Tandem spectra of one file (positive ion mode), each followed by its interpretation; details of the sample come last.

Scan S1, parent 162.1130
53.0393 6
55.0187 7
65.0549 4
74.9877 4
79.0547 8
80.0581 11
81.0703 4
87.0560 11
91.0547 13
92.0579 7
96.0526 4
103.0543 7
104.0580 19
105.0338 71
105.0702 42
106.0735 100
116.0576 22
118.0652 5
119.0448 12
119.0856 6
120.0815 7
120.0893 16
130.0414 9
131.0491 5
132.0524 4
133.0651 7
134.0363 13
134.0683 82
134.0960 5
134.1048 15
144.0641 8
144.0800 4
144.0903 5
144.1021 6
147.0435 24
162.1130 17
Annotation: Ion formula C7H16NO3+; adduct and structure open. A better scan would help confirm this. Much of the strong signal is not assigned to this ion. RT 268 s.

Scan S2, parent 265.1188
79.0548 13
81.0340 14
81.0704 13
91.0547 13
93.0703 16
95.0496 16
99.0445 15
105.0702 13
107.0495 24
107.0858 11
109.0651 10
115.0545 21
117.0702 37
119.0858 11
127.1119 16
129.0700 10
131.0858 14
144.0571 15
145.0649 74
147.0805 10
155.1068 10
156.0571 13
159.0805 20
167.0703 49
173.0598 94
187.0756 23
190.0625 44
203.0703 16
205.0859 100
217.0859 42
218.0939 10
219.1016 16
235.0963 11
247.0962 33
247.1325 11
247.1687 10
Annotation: Likely formula C13H16N2O4 ([M+H]+, ion C13H17N2O4+). Estimated probability 0.72. RT 268 s.
Peak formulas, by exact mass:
- 205.0859 C12H13O3+ (CH4N2O lost)
- 203.0703 C12H11O3+ (CH6N2O lost)
- 190.0625 C11H10O3+•
- 187.0756 C12H11O2+ (CH6N2O2 lost)
- 173.0598 C11H9O2+ (C2H8N2O2 lost)
- 167.0703 C9H11O3+ (C4H6N2O lost)
- 159.0805 C11H11O+
- 156.0571 C11H8O+•
- 155.1068 C9H15O2+
- 147.0805 C10H11O+
- 145.0649 C10H9O+
- 144.0571 C10H8O+•
- 131.0858 C10H11+
- 129.0700 C10H9+
- 119.0858 C9H11+
- 117.0702 C9H9+
- 115.0545 C9H7+
- 109.0651 C7H9O+
- 107.0858 C8H11+
- 107.0495 C7H7O+
- 105.0702 C8H9+
- 99.0445 C5H7O2+
- 95.0496 C6H7O+
- 93.0703 C7H9+
- 91.0547 C7H7+
- 81.0704 C6H9+
- 81.0340 C5H5O+
- 79.0548 C6H7+

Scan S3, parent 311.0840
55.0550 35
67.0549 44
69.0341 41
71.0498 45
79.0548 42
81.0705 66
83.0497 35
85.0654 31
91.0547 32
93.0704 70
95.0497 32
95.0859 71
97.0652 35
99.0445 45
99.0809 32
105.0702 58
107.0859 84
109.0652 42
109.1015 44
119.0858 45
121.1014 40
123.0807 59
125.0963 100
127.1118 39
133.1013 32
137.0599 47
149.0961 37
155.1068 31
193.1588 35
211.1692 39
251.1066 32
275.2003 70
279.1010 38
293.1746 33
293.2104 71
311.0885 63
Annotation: Fragments with one fitting formula: 119.0858 C9H11+, 109.1015 C8H13+, 107.0859 C8H11+, 105.0702 C8H9+, 95.0859 C7H11+, 93.0704 C7H9+, 91.0547 C7H7+, 85.0654 C5H9O+, 81.0705 C6H9+, 79.0548 C6H7+, 71.0498 C4H7O+, 69.0341 C4H5O+, 67.0549 C5H7+, 55.0550 C4H7+. Possible markers: 91.0547 (benzyl or tropylium). RT 269 s.

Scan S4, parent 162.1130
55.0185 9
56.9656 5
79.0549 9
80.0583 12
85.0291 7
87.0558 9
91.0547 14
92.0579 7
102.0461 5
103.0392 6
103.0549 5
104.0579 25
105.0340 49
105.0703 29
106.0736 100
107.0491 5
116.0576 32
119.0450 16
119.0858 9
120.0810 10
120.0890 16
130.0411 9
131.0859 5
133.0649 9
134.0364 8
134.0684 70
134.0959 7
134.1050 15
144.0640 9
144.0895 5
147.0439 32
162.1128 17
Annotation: Ion formula C7H16NO3+; adduct and structure open. A better scan would help confirm this. Much of the strong signal is not assigned to this ion. RT 269 s.

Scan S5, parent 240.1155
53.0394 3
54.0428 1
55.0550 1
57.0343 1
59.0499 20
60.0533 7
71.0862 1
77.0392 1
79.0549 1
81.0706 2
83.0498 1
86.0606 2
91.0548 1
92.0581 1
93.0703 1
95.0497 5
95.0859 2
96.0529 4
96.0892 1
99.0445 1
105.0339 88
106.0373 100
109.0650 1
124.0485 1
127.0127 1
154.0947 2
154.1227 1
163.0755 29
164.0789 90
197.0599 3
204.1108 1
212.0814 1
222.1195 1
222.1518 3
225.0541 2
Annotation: Fragments with one fitting formula: 95.0497 C6H7O+, 59.0499 C3H7O+. RT 269 s.

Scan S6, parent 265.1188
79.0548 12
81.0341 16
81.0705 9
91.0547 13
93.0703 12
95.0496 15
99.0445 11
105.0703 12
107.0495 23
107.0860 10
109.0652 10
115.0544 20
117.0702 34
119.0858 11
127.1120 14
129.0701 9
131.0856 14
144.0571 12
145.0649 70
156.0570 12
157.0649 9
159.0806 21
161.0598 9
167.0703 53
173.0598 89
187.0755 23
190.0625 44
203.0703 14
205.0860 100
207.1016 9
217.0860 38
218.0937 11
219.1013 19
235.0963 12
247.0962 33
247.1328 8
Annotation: Likely formula C13H16N2O4 ([M+H]+, ion C13H17N2O4+). Estimated probability 0.73. RT 269 s.
Peak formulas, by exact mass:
- 207.1016 C12H15O3+ (CH2N2O lost)
- 205.0860 C12H13O3+ (CH4N2O lost)
- 203.0703 C12H11O3+ (CH6N2O lost)
- 190.0625 C11H10O3+•
- 187.0755 C12H11O2+ (CH6N2O2 lost)
- 173.0598 C11H9O2+ (C2H8N2O2 lost)
- 167.0703 C9H11O3+ (C4H6N2O lost)
- 161.0598 C10H9O2+
- 159.0806 C11H11O+
- 157.0649 C11H9O+
- 156.0570 C11H8O+•
- 145.0649 C10H9O+
- 144.0571 C10H8O+•
- 131.0856 C10H11+
- 129.0701 C10H9+
- 119.0858 C9H11+
- 117.0702 C9H9+
- 115.0544 C9H7+
- 109.0652 C7H9O+
- 107.0860 C8H11+
- 107.0495 C7H7O+
- 105.0703 C8H9+
- 99.0445 C5H7O2+
- 95.0496 C6H7O+
- 93.0703 C7H9+
- 91.0547 C7H7+
- 81.0705 C6H9+
- 81.0341 C5H5O+
- 79.0548 C6H7+

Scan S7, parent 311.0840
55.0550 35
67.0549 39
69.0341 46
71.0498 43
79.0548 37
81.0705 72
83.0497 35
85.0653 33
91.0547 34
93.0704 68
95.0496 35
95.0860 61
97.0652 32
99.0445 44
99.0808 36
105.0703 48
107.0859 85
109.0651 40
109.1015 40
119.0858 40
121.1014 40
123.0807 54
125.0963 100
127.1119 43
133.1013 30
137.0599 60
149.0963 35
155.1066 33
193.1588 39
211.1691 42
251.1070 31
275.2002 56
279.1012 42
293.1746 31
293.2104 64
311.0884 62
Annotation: Fragments with one fitting formula: 119.0858 C9H11+, 109.1015 C8H13+, 107.0859 C8H11+, 105.0703 C8H9+, 95.0860 C7H11+, 93.0704 C7H9+, 91.0547 C7H7+, 83.0497 C5H7O+, 81.0705 C6H9+, 79.0548 C6H7+, 71.0498 C4H7O+, 69.0341 C4H5O+, 67.0549 C5H7+, 55.0550 C4H7+. Possible markers: 91.0547 (benzyl or tropylium). Candidate ion formulas, none certain: C18H16O3P+, score 0.35; C19H16ClO2+, score 0.09. RT 269 s.

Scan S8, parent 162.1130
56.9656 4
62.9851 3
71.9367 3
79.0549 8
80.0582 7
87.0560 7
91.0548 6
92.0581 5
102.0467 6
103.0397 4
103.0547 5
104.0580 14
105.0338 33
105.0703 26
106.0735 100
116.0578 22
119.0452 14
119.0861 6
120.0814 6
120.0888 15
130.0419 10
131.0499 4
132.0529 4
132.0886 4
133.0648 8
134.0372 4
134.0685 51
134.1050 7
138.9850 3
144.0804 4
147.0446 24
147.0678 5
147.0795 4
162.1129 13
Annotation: Ion formula C7H16NO3+; adduct and structure open. A better scan would help confirm this. Much of the strong signal is not assigned to this ion. RT 269 s.

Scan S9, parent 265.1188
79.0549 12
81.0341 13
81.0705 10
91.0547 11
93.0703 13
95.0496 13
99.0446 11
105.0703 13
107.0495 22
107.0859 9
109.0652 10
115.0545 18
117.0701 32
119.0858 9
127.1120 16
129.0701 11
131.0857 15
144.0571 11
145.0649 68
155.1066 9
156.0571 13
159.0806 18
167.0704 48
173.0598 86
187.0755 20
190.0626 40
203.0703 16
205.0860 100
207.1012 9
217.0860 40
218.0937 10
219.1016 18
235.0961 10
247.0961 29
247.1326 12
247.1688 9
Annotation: Likely formula C13H16N2O4 ([M+H]+, ion C13H17N2O4+). Estimated probability 0.72. RT 270 s.
Peak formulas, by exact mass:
- 207.1012 C12H15O3+ (CH2N2O lost)
- 205.0860 C12H13O3+ (CH4N2O lost)
- 203.0703 C12H11O3+ (CH6N2O lost)
- 190.0626 C11H10O3+•
- 187.0755 C12H11O2+ (CH6N2O2 lost)
- 173.0598 C11H9O2+ (C2H8N2O2 lost)
- 167.0704 C9H11O3+ (C4H6N2O lost)
- 159.0806 C11H11O+
- 156.0571 C11H8O+•
- 155.1066 C9H15O2+
- 145.0649 C10H9O+
- 144.0571 C10H8O+•
- 131.0857 C10H11+
- 129.0701 C10H9+
- 119.0858 C9H11+
- 117.0701 C9H9+
- 115.0545 C9H7+
- 109.0652 C7H9O+
- 107.0859 C8H11+
- 107.0495 C7H7O+
- 105.0703 C8H9+
- 99.0446 C5H7O2+
- 95.0496 C6H7O+
- 93.0703 C7H9+
- 91.0547 C7H7+
- 81.0705 C6H9+
- 81.0341 C5H5O+
- 79.0549 C6H7+

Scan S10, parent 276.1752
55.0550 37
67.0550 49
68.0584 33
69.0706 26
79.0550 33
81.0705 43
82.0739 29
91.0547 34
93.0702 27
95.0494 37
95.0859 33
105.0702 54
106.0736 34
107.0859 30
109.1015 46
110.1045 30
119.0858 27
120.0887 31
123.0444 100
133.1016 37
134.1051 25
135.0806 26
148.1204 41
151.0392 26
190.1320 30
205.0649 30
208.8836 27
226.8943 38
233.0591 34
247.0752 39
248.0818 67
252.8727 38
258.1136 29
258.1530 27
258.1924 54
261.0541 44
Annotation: Ion formula C20H22N+; adduct and structure open. A better scan would help confirm this. RT 270 s.

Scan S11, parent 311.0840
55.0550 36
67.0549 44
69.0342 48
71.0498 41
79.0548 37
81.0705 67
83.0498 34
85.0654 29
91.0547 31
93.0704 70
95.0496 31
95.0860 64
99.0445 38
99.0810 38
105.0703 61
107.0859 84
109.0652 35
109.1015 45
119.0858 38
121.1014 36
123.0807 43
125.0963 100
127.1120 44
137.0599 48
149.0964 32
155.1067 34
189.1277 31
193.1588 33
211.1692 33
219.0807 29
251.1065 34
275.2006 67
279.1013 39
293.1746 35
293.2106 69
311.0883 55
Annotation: Fragments with one fitting formula: 119.0858 C9H11+, 109.1015 C8H13+, 107.0859 C8H11+, 105.0703 C8H9+, 95.0860 C7H11+, 93.0704 C7H9+, 91.0547 C7H7+, 85.0654 C5H9O+, 83.0498 C5H7O+, 81.0705 C6H9+, 79.0548 C6H7+, 71.0498 C4H7O+, 69.0342 C4H5O+, 67.0549 C5H7+, 55.0550 C4H7+. Possible markers: 91.0547 (benzyl or tropylium). Candidate ion formulas, none certain: C18H16O3P+, score 0.40; C19H16ClO2+, score 0.10. RT 270 s.

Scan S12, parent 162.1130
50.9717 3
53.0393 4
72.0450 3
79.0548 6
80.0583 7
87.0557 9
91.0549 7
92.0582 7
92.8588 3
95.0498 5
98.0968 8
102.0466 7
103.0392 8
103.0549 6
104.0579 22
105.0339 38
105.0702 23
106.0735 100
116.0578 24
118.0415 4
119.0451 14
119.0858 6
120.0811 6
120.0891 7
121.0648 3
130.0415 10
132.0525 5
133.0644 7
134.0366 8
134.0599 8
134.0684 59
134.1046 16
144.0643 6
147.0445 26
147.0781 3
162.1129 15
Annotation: Ion formula C7H16NO3+; adduct and structure open. A better scan would help confirm this. Much of the strong signal is not assigned to this ion. RT 270 s.

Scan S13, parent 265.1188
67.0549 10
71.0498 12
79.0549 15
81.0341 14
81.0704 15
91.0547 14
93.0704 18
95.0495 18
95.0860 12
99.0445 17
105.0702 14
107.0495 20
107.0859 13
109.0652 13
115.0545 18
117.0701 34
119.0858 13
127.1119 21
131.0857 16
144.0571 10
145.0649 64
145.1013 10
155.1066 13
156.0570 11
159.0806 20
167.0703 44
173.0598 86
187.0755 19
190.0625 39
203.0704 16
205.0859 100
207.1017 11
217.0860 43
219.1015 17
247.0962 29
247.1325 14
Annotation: Best ion formula, uncertain: C13H17N2O4+. A better scan would help confirm this. Estimated probability 0.79. RT 270 s.
Peak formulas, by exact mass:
- 207.1017 C12H15O3+ (CH2N2O lost)
- 205.0859 C12H13O3+ (CH4N2O lost)
- 203.0704 C12H11O3+ (CH6N2O lost)
- 190.0625 C11H10O3+•
- 187.0755 C12H11O2+ (CH6N2O2 lost)
- 173.0598 C11H9O2+ (C2H8N2O2 lost)
- 167.0703 C9H11O3+ (C4H6N2O lost)
- 159.0806 C11H11O+
- 156.0570 C11H8O+•
- 155.1066 C9H15O2+
- 145.1013 C11H13+
- 145.0649 C10H9O+
- 144.0571 C10H8O+•
- 131.0857 C10H11+
- 119.0858 C9H11+
- 117.0701 C9H9+
- 115.0545 C9H7+
- 109.0652 C7H9O+
- 107.0859 C8H11+
- 107.0495 C7H7O+
- 105.0702 C8H9+
- 99.0445 C5H7O2+
- 95.0860 C7H11+
- 95.0495 C6H7O+
- 93.0704 C7H9+
- 91.0547 C7H7+
- 81.0704 C6H9+
- 81.0341 C5H5O+
- 79.0549 C6H7+
- 71.0498 C4H7O+
- 67.0549 C5H7+

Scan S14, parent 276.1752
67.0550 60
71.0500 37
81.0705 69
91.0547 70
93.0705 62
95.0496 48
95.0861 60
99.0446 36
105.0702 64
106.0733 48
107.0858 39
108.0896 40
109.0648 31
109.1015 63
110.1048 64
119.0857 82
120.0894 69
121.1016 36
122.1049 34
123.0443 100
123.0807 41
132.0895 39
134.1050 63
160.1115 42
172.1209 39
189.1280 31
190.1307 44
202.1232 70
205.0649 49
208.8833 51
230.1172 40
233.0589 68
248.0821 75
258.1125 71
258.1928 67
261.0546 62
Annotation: Ion formula C20H22N+; adduct and structure open. A better scan would help confirm this. RT 270 s.

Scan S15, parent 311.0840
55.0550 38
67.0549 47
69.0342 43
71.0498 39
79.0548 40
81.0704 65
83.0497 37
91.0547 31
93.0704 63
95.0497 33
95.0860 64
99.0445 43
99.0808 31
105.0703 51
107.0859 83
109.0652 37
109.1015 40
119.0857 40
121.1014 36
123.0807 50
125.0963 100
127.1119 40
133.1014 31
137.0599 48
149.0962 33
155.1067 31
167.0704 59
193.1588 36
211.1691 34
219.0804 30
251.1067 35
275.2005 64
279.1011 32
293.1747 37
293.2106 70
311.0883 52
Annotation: Fragments with one fitting formula: 119.0857 C9H11+, 109.1015 C8H13+, 107.0859 C8H11+, 105.0703 C8H9+, 95.0860 C7H11+, 93.0704 C7H9+, 91.0547 C7H7+, 83.0497 C5H7O+, 81.0704 C6H9+, 79.0548 C6H7+, 71.0498 C4H7O+, 69.0342 C4H5O+, 67.0549 C5H7+, 55.0550 C4H7+. Possible markers: 91.0547 (benzyl or tropylium). RT 270 s.

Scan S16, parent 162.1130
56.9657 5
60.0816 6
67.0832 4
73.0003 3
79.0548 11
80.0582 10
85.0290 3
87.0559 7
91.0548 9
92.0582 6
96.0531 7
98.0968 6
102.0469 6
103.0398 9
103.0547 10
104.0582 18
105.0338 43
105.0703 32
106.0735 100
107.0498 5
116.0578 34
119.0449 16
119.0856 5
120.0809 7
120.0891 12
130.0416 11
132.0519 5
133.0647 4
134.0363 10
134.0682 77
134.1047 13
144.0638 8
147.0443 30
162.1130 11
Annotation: Ion formula C7H16NO3+; adduct and structure open. A better scan would help confirm this. Much of the strong signal is not assigned to this ion. RT 271 s.

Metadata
Source given for the study: chemicals
Acquired on: Q Exactive Plus
Dose: 10 uM
Material: carnitine
Setting: Bench surface
Time: 45 min
Project: Swabbing Project Massive Documents data
